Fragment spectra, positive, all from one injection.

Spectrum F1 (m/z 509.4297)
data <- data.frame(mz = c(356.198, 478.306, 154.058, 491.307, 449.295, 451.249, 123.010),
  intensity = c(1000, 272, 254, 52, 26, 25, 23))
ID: Ion formula probably C30H57N2O4+. A better scan would help confirm this. Some main peaks are unassigned, so the spectrum may be mixed. Retention time: 9.3 min.

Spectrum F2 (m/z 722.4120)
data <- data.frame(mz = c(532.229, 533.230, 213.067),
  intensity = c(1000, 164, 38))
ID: Ion formula probably C42H57N3NaO6+. A better scan would help confirm this. Retention time: 10.5 min.

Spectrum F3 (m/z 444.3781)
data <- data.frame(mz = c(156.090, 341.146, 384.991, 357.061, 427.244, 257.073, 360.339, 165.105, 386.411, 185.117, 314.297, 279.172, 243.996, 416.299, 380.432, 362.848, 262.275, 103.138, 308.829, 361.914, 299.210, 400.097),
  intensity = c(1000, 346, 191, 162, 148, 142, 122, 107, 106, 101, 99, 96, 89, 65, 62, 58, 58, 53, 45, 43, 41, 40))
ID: Ion formula probably C24H50N3O4+. A better scan would help confirm this. Retention time: 9.6 min.

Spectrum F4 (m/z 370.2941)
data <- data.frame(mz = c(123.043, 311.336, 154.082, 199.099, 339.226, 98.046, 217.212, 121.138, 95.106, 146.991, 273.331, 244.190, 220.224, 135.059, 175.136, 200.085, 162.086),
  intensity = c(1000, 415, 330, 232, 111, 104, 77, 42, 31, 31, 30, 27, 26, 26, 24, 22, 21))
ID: Ion formula probably C21H40NO4+. Retention time: 9.2 min.

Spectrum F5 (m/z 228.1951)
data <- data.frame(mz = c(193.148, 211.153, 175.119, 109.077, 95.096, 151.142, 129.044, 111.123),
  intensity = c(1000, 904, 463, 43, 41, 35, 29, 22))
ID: Ion formula C13H26NO2+; adduct and structure open. A better scan would help confirm this. Some main peaks are unassigned, so the spectrum may be mixed. Retention time: 9.6 min.

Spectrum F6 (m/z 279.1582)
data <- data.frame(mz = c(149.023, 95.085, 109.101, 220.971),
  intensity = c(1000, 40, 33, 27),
  assignment = c("C8H5O3+ loss of C8H18O", NA, NA, NA))
ID: Ion C16H23O4+, likely [M+H]+ of C16H22O4; structure open. Retention time: 9.9 min.
Ranked candidates for C16H22O4 [M+H]+: Dibutyl phthalate, CCCCOC(=O)c1ccccc1C(=O)OCCCC, p=30%; Diisobutyl phthalate, CC(C)COC(=O)c1ccccc1C(=O)OCC(C)C, p=8%; MEHP, CCCCC(CC)COC(=O)c1ccccc1C(=O)O, p=5%; Octyl hydrogen phthalate, CCCCCCCCOC(=O)c1ccccc1C(=O)O, p=5%; other, p=52%

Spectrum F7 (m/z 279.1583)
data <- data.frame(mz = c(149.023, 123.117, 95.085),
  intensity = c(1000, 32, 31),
  assignment = c("C8H5O3+ loss of C8H18O", NA, NA))
ID: [M+H]+ of C16H22O4; a weak lead is Dibutyl phthalate, CCCCOC(=O)c1ccccc1C(=O)OCCCC or something close to it. Likely class: Benzene and substituted derivatives. Retention time: 9.2 min.
Ranked candidates for C16H22O4 [M+H]+: Dibutyl phthalate, CCCCOC(=O)c1ccccc1C(=O)OCCCC, p=52%; Diisobutyl phthalate, CC(C)COC(=O)c1ccccc1C(=O)OCC(C)C, p=7%; MEHP, CCCCC(CC)COC(=O)c1ccccc1C(=O)O, p=5%; other, p=36%

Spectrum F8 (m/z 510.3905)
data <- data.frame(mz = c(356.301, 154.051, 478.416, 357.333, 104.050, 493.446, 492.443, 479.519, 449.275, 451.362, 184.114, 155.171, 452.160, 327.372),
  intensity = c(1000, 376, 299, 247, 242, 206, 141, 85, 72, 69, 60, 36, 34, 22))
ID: Ion formula C26H57NO6P+; adduct and structure open. A better scan would help confirm this. Retention time: 9.9 min.

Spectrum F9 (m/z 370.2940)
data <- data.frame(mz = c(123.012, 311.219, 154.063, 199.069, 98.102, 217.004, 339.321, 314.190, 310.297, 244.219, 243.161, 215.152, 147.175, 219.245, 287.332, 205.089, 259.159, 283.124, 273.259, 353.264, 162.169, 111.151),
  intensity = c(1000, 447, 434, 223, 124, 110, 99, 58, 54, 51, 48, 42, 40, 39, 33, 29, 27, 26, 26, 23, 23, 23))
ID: Ion formula probably C21H40NO4+. Some main peaks are unassigned, so the spectrum may be mixed. Retention time: 9.4 min.

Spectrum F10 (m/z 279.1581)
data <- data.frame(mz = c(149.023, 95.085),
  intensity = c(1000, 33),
  assignment = c("C8H5O3+ loss of C8H18O", NA))
ID: [M+H]+ of C16H22O4; a weak lead is Dibutyl phthalate, CCCCOC(=O)c1ccccc1C(=O)OCCCC or something close to it. Likely class: Benzene and substituted derivatives. Retention time: 10.5 min.
Ranked candidates for C16H22O4 [M+H]+: Dibutyl phthalate, CCCCOC(=O)c1ccccc1C(=O)OCCCC, p=52%; Diisobutyl phthalate, CC(C)COC(=O)c1ccccc1C(=O)OCC(C)C, p=7%; MEHP, CCCCC(CC)COC(=O)c1ccccc1C(=O)O, p=5%; other, p=36%

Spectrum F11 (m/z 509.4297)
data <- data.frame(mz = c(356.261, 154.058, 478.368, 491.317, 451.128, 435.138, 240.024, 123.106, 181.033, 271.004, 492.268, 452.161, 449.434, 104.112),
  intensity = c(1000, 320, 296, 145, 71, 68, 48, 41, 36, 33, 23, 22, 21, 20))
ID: Ion formula probably C30H57N2O4+. A better scan would help confirm this. Retention time: 9.5 min.

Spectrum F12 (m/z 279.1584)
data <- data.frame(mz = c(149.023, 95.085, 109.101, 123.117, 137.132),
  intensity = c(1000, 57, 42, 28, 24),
  assignment = c("C8H5O3+ loss of C8H18O", "C7H11+ loss of C9H12O4", "C8H13+ loss of C8H10O4", NA, NA))
ID: [M+H]+ of C16H22O4; a weak lead is Dibutyl phthalate, CCCCOC(=O)c1ccccc1C(=O)OCCCC or something close to it. Likely class: Benzene and substituted derivatives. Retention time: 10.3 min.
Ranked candidates for C16H22O4 [M+H]+: Dibutyl phthalate, CCCCOC(=O)c1ccccc1C(=O)OCCCC, p=52%; Diisobutyl phthalate, CC(C)COC(=O)c1ccccc1C(=O)OCC(C)C, p=7%; MEHP, CCCCC(CC)COC(=O)c1ccccc1C(=O)O, p=5%; other, p=36%

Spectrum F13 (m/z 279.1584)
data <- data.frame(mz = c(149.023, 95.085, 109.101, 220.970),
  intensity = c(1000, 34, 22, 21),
  assignment = c("C8H5O3+ loss of C8H18O", NA, NA, NA))
ID: Ion C16H23O4+, likely [M+H]+ of C16H22O4; structure open. Likely class: Benzene and substituted derivatives. Retention time: 10.0 min.
Ranked candidates for C16H22O4 [M+H]+: Dibutyl phthalate, CCCCOC(=O)c1ccccc1C(=O)OCCCC, p=30%; Diisobutyl phthalate, CC(C)COC(=O)c1ccccc1C(=O)OCC(C)C, p=11%; MEHP, CCCCC(CC)COC(=O)c1ccccc1C(=O)O, p=8%; Octyl hydrogen phthalate, CCCCCCCCOC(=O)c1ccccc1C(=O)O, p=5%; other, p=46%

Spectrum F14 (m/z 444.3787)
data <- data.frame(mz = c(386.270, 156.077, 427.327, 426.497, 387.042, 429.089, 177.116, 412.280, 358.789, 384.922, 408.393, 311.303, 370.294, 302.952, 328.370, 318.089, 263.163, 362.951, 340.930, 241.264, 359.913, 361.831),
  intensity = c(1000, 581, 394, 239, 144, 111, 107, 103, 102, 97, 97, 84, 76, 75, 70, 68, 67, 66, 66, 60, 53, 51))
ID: Ion formula probably C24H50N3O4+. A better scan would help confirm this. Some main peaks are unassigned, so the spectrum may be mixed. Retention time: 9.8 min.

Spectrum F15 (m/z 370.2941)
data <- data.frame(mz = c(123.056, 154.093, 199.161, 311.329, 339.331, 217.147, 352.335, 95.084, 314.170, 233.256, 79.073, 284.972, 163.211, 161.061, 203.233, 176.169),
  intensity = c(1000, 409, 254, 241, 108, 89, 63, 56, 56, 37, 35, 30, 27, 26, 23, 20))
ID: Ion formula probably C21H40NO4+. A better scan would help confirm this. Some main peaks are unassigned, so the spectrum may be mixed. Retention time: 9.9 min.

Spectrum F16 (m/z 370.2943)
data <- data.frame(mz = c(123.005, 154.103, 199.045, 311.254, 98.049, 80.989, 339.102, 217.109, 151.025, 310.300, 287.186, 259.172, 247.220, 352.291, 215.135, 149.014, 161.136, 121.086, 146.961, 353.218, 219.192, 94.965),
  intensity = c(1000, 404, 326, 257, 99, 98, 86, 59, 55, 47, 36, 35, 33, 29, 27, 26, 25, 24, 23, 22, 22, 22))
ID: Ion formula probably C21H40NO4+. A better scan would help confirm this. Some main peaks are unassigned, so the spectrum may be mixed. Retention time: 10.3 min.

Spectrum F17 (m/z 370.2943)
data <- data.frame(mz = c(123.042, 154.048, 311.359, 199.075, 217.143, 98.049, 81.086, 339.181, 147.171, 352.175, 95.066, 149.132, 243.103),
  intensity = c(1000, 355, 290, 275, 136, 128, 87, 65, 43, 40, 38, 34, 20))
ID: Ion formula probably C21H40NO4+. Some main peaks are unassigned, so the spectrum may be mixed. Retention time: 10.0 min.

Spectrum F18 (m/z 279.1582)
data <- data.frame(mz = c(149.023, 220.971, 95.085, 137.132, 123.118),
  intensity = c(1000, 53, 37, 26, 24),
  assignment = c("C8H5O3+ loss of C8H18O", NA, NA, NA, NA))
ID: [M+H]+ of C16H22O4; a weak lead is Dibutyl phthalate, CCCCOC(=O)c1ccccc1C(=O)OCCCC or something close to it. Retention time: 10.2 min.
Ranked candidates for C16H22O4 [M+H]+: Dibutyl phthalate, CCCCOC(=O)c1ccccc1C(=O)OCCCC, p=52%; Diisobutyl phthalate, CC(C)COC(=O)c1ccccc1C(=O)OCC(C)C, p=7%; MEHP, CCCCC(CC)COC(=O)c1ccccc1C(=O)O, p=5%; other, p=36%

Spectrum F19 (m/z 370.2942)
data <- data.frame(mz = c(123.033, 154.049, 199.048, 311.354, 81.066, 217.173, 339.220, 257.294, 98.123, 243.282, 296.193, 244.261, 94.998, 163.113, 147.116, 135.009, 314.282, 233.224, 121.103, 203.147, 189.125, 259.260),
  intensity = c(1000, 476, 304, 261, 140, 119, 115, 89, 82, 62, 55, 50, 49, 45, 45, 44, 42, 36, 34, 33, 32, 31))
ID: Ion formula probably C21H40NO4+. Some main peaks are unassigned, so the spectrum may be mixed. Retention time: 9.5 min.

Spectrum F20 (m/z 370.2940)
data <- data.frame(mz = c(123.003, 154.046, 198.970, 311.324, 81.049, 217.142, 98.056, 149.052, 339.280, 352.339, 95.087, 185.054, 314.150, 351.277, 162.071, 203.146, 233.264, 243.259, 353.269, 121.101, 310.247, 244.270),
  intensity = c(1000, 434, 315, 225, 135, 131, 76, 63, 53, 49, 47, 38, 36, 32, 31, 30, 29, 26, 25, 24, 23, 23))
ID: Ion formula probably C21H40NO4+. Some main peaks are unassigned, so the spectrum may be mixed. Retention time: 10.2 min.

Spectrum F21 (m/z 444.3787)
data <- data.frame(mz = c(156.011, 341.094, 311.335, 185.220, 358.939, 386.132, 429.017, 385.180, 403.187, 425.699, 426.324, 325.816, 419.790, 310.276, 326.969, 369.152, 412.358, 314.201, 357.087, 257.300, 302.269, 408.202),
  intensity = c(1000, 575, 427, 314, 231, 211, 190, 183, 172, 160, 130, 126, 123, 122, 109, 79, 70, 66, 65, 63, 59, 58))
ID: Reads as siloxane background ion. A better scan would help confirm this. Retention time: 10.2 min.

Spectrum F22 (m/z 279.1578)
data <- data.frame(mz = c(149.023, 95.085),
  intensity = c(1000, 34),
  assignment = c("C8H5O3+ loss of C8H18O", NA))
ID: [M+H]+ of C16H22O4; a weak lead is Dibutyl phthalate, CCCCOC(=O)c1ccccc1C(=O)OCCCC or something close to it. Retention time: 9.1 min.
Ranked candidates for C16H22O4 [M+H]+: Dibutyl phthalate, CCCCOC(=O)c1ccccc1C(=O)OCCCC, p=52%; Diisobutyl phthalate, CC(C)COC(=O)c1ccccc1C(=O)OCC(C)C, p=7%; MEHP, CCCCC(CC)COC(=O)c1ccccc1C(=O)O, p=5%; other, p=36%

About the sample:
Sample origin: Homo sapiens
Acquired on: LTQ Velos ETD
Sample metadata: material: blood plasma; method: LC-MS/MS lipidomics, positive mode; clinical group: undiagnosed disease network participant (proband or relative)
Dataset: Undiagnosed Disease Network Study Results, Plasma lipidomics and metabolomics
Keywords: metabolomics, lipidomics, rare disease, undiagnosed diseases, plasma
